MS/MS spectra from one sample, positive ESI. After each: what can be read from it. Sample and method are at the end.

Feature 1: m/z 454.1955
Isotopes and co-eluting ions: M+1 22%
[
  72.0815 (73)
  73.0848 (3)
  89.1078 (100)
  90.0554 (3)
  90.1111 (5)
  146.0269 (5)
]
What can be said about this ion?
Low-mass fragments fit 89.1078 C4H13N2+, 72.0815 C4H10N+. Candidate ion formulas, none certain: C24H28N3O6+, score 0.19. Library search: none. Eluted at 541 s. Collision energy 30.

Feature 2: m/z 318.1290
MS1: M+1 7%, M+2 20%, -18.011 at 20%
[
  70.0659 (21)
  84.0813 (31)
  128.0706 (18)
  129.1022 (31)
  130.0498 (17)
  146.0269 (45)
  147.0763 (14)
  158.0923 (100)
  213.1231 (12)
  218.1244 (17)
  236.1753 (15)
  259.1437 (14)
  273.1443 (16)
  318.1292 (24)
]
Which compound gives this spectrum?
Low-mass fragments fit 158.0923 C6H12N3O2+, 147.0763 C5H11N2O3+, 130.0498 C5H8NO3+, 84.0813 C5H10N+, 70.0659 C4H8N+. No formula scored well. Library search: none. Eluted at 541 s. Collision energy 30.

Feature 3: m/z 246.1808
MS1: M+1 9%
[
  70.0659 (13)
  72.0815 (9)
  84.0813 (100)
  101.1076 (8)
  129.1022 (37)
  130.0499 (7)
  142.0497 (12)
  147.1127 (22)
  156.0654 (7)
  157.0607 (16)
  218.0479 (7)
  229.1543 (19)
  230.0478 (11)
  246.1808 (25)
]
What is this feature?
[M+H]+ of C11H23N3O3; a weak lead is Lysylvaline, CC(C)C(NC(=O)C(N)CCCCN)C(=O)O or something close to it. (p = 0.50). Eluted at 545 s. Collision energy 30.
Chance of each structure for C11H23N3O3 [M+H]+: Lysylvaline, CC(C)C(NC(=O)C(N)CCCCN)C(=O)O 0.14; something else 0.86
Annotated peaks: 246.1808 precursor; 229.1543 C11H21N2O3+; 147.1127 C6H15N2O2+; 130.0499 C5H8NO3+; 129.1022 C6H13N2O+; 101.1076 C5H13N2+; 84.0813 C5H10N+; 72.0815 C4H10N+; 70.0659 C4H8N+

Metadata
Organism: Mus musculus gut microbiota
Mass spectrometer: Thermo Q Exactive Orbitrap
This injection: treatment: 13C-cellulose; method: HILIC positive mode; time: 24 h; dose: 4 g/L; material: culture medium of fecal microbiota; chromatography: HILIC; SeQuant ZIC-HILIC (150 x 2.1mm, 5um)
Study: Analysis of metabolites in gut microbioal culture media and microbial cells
